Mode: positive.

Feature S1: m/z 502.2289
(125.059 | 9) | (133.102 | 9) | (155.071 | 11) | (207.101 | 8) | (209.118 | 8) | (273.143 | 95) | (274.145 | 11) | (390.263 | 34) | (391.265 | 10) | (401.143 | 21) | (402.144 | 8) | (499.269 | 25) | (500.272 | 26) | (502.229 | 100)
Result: By mass alone: 133.102 C10H13+. Retention 235 s.

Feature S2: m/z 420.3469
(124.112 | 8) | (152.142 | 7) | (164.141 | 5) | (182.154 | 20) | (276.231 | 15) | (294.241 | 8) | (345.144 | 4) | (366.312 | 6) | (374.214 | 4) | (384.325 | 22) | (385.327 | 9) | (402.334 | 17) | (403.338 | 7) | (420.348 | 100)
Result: Ion C26H46NO3+, likely [M+H]+ of C26H45NO3; structure open. Retention 235 s.
Peaks: 420.348 precursor | 402.334 C26H44NO2+ | 384.325 C26H42NO+ | 294.241 C18H32NO2+ | 276.231 C18H30NO+ | 182.154 C11H20NO+ | 124.112 C8H14N+

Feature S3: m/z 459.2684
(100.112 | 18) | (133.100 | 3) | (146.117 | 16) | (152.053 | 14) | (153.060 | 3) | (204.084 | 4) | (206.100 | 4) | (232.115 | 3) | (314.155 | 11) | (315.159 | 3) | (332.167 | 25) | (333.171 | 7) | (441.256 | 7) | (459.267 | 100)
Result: Ion formula probably C26H39N2O3S+. Retention 240 s.
Peaks: 459.267 precursor | 441.256 C26H37N2O2S+ | 332.167 C19H26NO2S+ | 232.115 C14H18NS+ | 206.100 C12H16NS+ | 204.084 C12H14NS+ | 153.060 C8H11NS+• | 152.053 C8H10NS+ | 146.117 C7H16NO2+ | 133.100 C10H13+ | 100.112 C6H14N+

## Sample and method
Organism or sample type: Cyanobacteria
Instrument: maXis
Project: Cyanobacteria Plate 32 33 34
